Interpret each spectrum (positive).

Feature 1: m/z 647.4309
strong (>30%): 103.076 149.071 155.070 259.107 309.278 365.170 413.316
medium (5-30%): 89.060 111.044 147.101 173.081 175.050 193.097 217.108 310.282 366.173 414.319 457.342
Low-mass fragments fit 89.060 C4H9O2+. Commonly read as 89.060 (polyethylene glycol unit), though other structures fit. No confident formula. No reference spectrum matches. It comes off at 8.2 min.

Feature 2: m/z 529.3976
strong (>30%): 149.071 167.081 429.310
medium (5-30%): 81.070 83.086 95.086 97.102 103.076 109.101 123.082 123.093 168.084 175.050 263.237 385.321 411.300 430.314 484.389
Best ion formula, uncertain: C32H53N2O4+. It comes off at 8.2 min.
Annotated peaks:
  m/z 81.070 C6H9+
  m/z 83.086 C6H11+
  m/z 95.086 C7H11+
  m/z 97.102 C7H13+
  m/z 103.076 C5H11O2+
  m/z 109.101 C8H13+
  m/z 123.082 C8H11O+
  m/z 123.093 C7H11N2+
  m/z 149.071 C8H9N2O+
  m/z 167.081 C8H11N2O2+
  m/z 175.050 C9H7N2O2+
  m/z 385.321 C25H41N2O+
  m/z 411.300 C26H39N2O2+
  m/z 429.310 C26H41N2O3+

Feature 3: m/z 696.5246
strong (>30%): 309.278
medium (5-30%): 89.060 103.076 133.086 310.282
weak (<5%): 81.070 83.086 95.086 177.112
Tentatively CCCCCCCCC=CCCCCCCCC(=O)OCCOCCOCCOCCOCCOCCOCCOCCOCCO or a related isomer (C36H70O11, [M+NH4]+). Likely class: Fatty Acyls. It comes off at 8.2 min.
Chance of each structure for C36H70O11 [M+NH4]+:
  CCCCCCCCC=CCCCCCCCC(=O)OCCOCCOCCOCCOCCOCCOCCOCCOCCO (65%)
  none of these (35%)
Annotated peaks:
  m/z 89.060 C4H9O2+
  m/z 103.076 C5H11O2+
  m/z 133.086 C6H13O3+
  m/z 309.278 C20H37O2+

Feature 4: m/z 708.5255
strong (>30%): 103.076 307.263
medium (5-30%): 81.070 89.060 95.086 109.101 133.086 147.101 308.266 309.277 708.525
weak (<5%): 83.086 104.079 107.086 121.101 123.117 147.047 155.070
Ion C37H74NO11+, likely [M+NH4]+ of C37H70O11; structure open. It comes off at 8.2 min.
Chance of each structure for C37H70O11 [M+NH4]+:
  CCCCCC=CCC=CCCCCCCCC(=O)OCCOCCOCCOCCOCCOCCOCCOCCOCCOC (in silico) (14%)
  none of these (86%)
Annotated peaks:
  m/z 81.070 C6H9+
  m/z 83.086 C6H11+
  m/z 95.086 C7H11+
  m/z 103.076 C5H11O2+
  m/z 109.101 C8H13+
  m/z 123.117 C9H15+
  m/z 147.101 C7H15O3+
  m/z 307.263 C20H35O2+
  m/z 309.277 C20H37O2+
  m/z 708.525 precursor

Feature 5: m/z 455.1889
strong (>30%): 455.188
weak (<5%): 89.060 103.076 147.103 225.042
[M+Na]+ of C20H32O10; best candidate, uncertain: 1,4,7,14,17,20-hexaoxacyclohexacosane-8,13,21,26-tetrone, O=C1CCCCC(=O)OCCOCCOC(=O)CCCCC(=O)OCCOCCO1. Likely class: Carboxylic acids and derivatives. This ion alone may not settle the call. It comes off at 8.2 min.
Annotated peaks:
  m/z 89.060 C4H9O2+
  m/z 103.076 C5H11O2+
  m/z 147.103 C7H15O3+
  m/z 225.042 C10H9O6+
  m/z 455.188 precursor

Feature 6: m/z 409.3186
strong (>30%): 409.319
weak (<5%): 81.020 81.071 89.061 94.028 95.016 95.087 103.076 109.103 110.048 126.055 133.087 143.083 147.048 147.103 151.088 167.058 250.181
The ion is C25H42N2NaO+. This ion alone may not settle the call. It comes off at 8.2 min.

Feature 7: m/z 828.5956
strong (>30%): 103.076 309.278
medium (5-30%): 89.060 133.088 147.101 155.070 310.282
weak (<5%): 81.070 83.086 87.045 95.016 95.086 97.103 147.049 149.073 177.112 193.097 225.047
Tentatively CCCCCCCCC=CCCCCCCCC(=O)OCCOCCOCCOCCOCCOCCOCCOCCOCCOCCOCCOCCO or a related isomer (C42H82O14, [M+NH4]+). It comes off at 8.2 min.
Chance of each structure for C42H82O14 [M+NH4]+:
  CCCCCCCCC=CCCCCCCCC(=O)OCCOCCOCCOCCOCCOCCOCCOCCOCCOCCOCCOCCO (65%)
  none of these (35%)
Annotated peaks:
  m/z 87.045 C4H7O2+
  m/z 89.060 C4H9O2+
  m/z 95.086 C7H11+
  m/z 103.076 C5H11O2+
  m/z 133.088 C6H13O3+
  m/z 147.101 C7H15O3+
  m/z 177.112 C8H17O4+
  m/z 309.278 C20H37O2+

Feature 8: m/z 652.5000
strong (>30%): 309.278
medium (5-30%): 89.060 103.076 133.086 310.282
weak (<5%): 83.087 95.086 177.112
Tentatively CCCCCCCCC=CCCCCCCCC(=O)OCCOCCOCCOCCOCCOCCOCCOCCO or a related isomer (C34H66O10, [M+NH4]+). Likely class: Fatty Acyls. It comes off at 8.2 min.
Chance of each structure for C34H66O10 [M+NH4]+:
  CCCCCCCCC=CCCCCCCCC(=O)OCCOCCOCCOCCOCCOCCOCCOCCO (59%)
  none of these (41%)
Annotated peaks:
  m/z 103.076 C5H11O2+
  m/z 309.278 C20H37O2+

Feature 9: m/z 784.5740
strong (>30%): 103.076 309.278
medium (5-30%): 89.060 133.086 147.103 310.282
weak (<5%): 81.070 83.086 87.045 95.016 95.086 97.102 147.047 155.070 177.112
Ion C40H82NO13+, likely [M+NH4]+ of C40H78O13; structure open. It comes off at 8.2 min.
Chance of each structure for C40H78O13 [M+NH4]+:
  CCCCCCCCC=CCCCCCCCC(=O)OCCOCCOCCOCCOCCOCCOCCOCCOCCOCCOCCO (in silico) (11%)
  none of these (89%)
Annotated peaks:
  m/z 89.060 C4H9O2+
  m/z 103.076 C5H11O2+
  m/z 133.086 C6H13O3+
  m/z 147.103 C7H15O3+
  m/z 177.112 C8H17O4+
  m/z 309.278 C20H37O2+

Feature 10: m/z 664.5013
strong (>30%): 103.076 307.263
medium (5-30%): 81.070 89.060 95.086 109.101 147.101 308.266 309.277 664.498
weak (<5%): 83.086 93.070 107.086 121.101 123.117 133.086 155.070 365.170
Best ion formula, uncertain: C35H70NO10+. It comes off at 8.2 min.
Chance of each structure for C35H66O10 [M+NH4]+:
  CCCCCC=CCC=CCCCCCCCC(=O)OCCOCCOCCOCCOCCOCCOCCOCCOC (in silico) (14%)
  none of these (86%)
Annotated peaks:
  m/z 81.070 C6H9+
  m/z 83.086 C6H11+
  m/z 95.086 C7H11+
  m/z 103.076 C5H11O2+
  m/z 109.101 C8H13+
  m/z 147.101 C7H15O3+
  m/z 307.263 C20H35O2+
  m/z 309.277 C20H37O2+
  m/z 664.498 precursor

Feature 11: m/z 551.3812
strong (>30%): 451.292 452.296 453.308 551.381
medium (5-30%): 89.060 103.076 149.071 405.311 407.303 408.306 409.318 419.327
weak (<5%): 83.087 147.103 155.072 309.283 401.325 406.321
Best ion formula, uncertain: C32H52N2NaO4+. This ion alone may not settle the call. It comes off at 8.3 min.
Annotated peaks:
  m/z 83.087 C6H11+
  m/z 103.076 C5H11O2+
  m/z 147.103 C7H15O3+
  m/z 149.071 C8H9N2O+
  m/z 309.283 C20H37O2+
  m/z 401.325 C30H41+
  m/z 451.292 C26H40N2NaO3+
  m/z 551.381 precursor

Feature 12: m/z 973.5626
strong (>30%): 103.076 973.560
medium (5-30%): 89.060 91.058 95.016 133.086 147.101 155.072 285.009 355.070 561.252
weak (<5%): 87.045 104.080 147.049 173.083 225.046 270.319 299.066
Low-mass fragments fit 89.060 C4H9O2+, 87.045 C4H7O2+. No confident formula. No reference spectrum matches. It comes off at 8.3 min.

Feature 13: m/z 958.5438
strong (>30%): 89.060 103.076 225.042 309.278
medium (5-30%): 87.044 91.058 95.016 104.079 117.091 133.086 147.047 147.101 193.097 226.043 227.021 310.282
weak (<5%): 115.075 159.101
Low-mass fragments fit 89.060 C4H9O2+, 87.044 C4H7O2+. Commonly read as 89.060 (polyethylene glycol unit), though other structures fit. No confident formula. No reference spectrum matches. It comes off at 8.3 min.

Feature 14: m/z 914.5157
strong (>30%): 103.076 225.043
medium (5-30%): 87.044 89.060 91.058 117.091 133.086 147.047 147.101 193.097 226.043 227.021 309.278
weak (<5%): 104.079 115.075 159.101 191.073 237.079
Low-mass fragments fit 89.060 C4H9O2+, 87.044 C4H7O2+. Commonly read as 89.060 (polyethylene glycol unit), though other structures fit. No confident formula. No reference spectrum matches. It comes off at 8.3 min.

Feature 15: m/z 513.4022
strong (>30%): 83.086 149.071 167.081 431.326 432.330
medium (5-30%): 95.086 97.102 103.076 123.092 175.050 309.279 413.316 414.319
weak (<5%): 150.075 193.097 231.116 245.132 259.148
Best ion formula, uncertain: C32H53N2O3+. It comes off at 8.3 min.
Annotated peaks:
  m/z 83.086 C6H11+
  m/z 95.086 C7H11+
  m/z 97.102 C7H13+
  m/z 103.076 C5H11O2+
  m/z 123.092 C7H11N2+
  m/z 149.071 C8H9N2O+
  m/z 167.081 C8H11N2O2+
  m/z 175.050 C9H7N2O2+
  m/z 193.097 C10H13N2O2+
  m/z 231.116 C18H15+
  m/z 245.132 C19H17+
  m/z 259.148 C20H19+
  m/z 309.279 C20H37O2+
  m/z 413.316 C26H41N2O2+
  m/z 431.326 C26H43N2O3+ (loss of C6H10)

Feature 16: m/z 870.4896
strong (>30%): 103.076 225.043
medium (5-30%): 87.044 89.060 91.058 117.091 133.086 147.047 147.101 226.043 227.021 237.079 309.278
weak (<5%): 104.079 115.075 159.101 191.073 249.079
Low-mass fragments fit 89.060 C4H9O2+, 87.044 C4H7O2+. No confident formula. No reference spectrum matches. It comes off at 8.3 min.

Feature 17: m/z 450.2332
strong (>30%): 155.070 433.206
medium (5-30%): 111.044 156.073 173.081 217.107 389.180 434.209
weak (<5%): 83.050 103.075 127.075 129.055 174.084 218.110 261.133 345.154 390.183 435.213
[M+NH4]+ of C20H32O10, probably 1,4,7,14,17,20-hexaoxacyclohexacosane-8,13,21,26-tetrone, O=C1CCCCC(=O)OCCOCCOC(=O)CCCCC(=O)OCCOCCO1. Likely class: Carboxylic acids and derivatives. It comes off at 8.4 min.
Chance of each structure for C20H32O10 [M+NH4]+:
  1,4,7,14,17,20-hexaoxacyclohexacosane-8,13,21,26-tetrone, O=C1CCCCC(=O)OCCOCCOC(=O)CCCCC(=O)OCCOCCO1 (74%)
  none of these (26%)
Annotated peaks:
  m/z 83.050 C5H7O+
  m/z 111.044 C6H7O2+
  m/z 217.107 C10H17O5+
  m/z 389.180 C18H29O9+ (loss of C2H7NO)
  m/z 433.206 C20H33O10+ (loss of NH3)

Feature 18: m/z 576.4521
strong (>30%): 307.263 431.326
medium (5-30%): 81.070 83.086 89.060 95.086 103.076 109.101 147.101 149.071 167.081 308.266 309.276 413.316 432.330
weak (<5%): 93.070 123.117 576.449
Low-mass fragments fit 89.060 C4H9O2+, 83.086 C6H11+. No confident formula. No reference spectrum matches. It comes off at 8.4 min.

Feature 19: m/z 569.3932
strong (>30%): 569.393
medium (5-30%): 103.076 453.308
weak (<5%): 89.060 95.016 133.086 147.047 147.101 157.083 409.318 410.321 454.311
Best ion formula, uncertain: C32H54N2NaO5+. This ion alone may not settle the call. It comes off at 8.4 min.
Annotated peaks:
  m/z 103.076 C5H11O2+
  m/z 147.101 C7H15O3+
  m/z 157.083 C6H14NaO3+
  m/z 453.308 C26H42N2NaO3+
  m/z 569.393 precursor

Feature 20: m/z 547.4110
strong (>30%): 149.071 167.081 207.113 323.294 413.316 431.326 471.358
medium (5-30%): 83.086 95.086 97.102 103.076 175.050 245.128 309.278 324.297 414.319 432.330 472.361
Best ion formula, uncertain: C32H55N2O5+. It comes off at 8.4 min.
Annotated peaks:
  m/z 83.086 C6H11+
  m/z 95.086 C7H11+
  m/z 97.102 C7H13+
  m/z 103.076 C5H11O2+
  m/z 149.071 C8H9N2O+
  m/z 167.081 C8H11N2O2+
  m/z 175.050 C9H7N2O2+
  m/z 207.113 C11H15N2O2+
  m/z 245.128 C14H17N2O2+
  m/z 309.278 C20H37O2+
  m/z 323.294 C21H39O2+
  m/z 413.316 C26H41N2O2+
  m/z 431.326 C26H43N2O3+
  m/z 471.358 C29H47N2O3+ (loss of C3H8O2)

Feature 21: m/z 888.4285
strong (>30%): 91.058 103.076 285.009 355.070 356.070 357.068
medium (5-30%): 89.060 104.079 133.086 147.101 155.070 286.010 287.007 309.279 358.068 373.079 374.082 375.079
Low-mass fragments fit 89.060 C4H9O2+. Commonly read as 89.060 (polyethylene glycol unit), though other structures fit. No confident formula. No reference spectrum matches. It comes off at 8.4 min.

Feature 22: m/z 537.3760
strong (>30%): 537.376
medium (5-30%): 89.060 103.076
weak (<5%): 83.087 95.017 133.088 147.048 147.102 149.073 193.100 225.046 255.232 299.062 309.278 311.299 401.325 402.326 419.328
Ion C29H54NaO7+, likely [M+Na]+ of C29H54O7; structure open. Likely class: Fatty Acyls. This ion alone may not settle the call. It comes off at 8.5 min.
Annotated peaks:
  m/z 83.087 C6H11+
  m/z 103.076 C5H11O2+
  m/z 147.102 C7H15O3+
  m/z 255.232 C16H31O2+
  m/z 401.325 C23H45O5+
  m/z 537.376 precursor

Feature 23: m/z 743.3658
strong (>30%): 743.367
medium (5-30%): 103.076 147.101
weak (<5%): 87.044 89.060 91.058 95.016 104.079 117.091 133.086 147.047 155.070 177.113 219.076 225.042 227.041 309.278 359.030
Low-mass fragments fit 89.060 C4H9O2+, 87.044 C4H7O2+. Commonly read as 89.060 (polyethylene glycol unit), though other structures fit. No confident formula. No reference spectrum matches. It comes off at 8.5 min.

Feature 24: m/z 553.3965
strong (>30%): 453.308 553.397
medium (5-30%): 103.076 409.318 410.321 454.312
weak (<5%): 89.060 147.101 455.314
Ion C32H54N2NaO4+, likely [M+Na]+ of C32H54N2O4; structure open. This ion alone may not settle the call. It comes off at 8.6 min.
Annotated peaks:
  m/z 103.076 C5H11O2+
  m/z 453.308 C26H42N2NaO3+
  m/z 553.397 precursor

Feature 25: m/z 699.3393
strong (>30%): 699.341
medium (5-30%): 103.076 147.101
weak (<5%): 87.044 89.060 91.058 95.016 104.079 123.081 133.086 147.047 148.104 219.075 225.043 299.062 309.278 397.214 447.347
Low-mass fragments fit 89.060 C4H9O2+, 87.044 C4H7O2+. Commonly read as 89.060 (polyethylene glycol unit), though other structures fit. No confident formula. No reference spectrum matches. It comes off at 8.6 min.

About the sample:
Organism: Homo sapiens
Mass spectrometer: Q Exactive
Study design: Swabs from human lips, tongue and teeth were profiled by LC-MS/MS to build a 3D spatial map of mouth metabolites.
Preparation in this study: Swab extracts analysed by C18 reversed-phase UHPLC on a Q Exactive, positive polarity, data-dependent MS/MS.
Method: C18 RP-UHPLC, Q Exactive, positive mode
Material: mouth swab
Title: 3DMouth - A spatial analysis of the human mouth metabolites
